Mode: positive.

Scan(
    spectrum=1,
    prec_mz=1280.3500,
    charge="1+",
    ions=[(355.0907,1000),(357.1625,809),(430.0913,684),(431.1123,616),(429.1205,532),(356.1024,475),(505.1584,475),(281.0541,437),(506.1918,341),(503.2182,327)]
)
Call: Reads as siloxane background ion. This scan alone may not settle the call. tR 26.1 min.

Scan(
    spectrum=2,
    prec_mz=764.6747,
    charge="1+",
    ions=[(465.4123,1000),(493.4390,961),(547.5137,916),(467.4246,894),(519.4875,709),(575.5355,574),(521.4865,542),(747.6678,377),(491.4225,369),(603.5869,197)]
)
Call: Ion formula probably C47H90NO6+. tR 26.0 min.

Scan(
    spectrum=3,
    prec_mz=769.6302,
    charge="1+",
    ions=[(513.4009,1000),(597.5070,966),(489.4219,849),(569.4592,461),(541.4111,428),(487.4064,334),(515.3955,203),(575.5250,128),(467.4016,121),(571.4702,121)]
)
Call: Ion formula probably C47H86NaO6+. This scan alone may not settle the call. tR 26.1 min.

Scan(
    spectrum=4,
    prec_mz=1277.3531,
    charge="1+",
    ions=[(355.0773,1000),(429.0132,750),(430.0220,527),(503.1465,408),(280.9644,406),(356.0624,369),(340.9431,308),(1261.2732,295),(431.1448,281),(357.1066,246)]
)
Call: Reads as siloxane background ion. This scan alone may not settle the call. tR 26.1 min.

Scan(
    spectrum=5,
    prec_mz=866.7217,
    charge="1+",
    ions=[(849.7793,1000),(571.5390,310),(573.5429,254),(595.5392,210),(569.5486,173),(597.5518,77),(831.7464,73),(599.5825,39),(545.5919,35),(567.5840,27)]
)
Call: Ion formula probably C55H96NO6+. Some main peaks are unassigned, so the spectrum may be mixed. tR 26.0 min.

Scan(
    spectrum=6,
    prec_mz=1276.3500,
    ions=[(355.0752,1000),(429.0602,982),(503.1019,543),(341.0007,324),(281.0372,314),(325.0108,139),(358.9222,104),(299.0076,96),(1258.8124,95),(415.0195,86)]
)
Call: Reads as siloxane background ion. This scan alone may not settle the call. tR 26.1 min.

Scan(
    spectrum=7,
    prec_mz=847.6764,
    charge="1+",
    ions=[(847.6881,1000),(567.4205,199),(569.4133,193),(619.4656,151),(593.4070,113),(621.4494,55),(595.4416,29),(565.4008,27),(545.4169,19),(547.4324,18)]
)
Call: Ion formula C53H92NaO6+; adduct and structure open. Another ion of the same compound would help confirm this. tR 26.3 min.

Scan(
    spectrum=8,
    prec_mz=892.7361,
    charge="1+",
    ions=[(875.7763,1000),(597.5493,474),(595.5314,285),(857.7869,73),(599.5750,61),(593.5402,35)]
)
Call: Ion formula probably C57H98NO6+. Some main peaks are unassigned, so the spectrum may be mixed. tR 26.0 min.

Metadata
MS platform: LTQ Velos ETD
Run type: pooled QC
Method: LC-MS/MS lipidomics positive mode
Study: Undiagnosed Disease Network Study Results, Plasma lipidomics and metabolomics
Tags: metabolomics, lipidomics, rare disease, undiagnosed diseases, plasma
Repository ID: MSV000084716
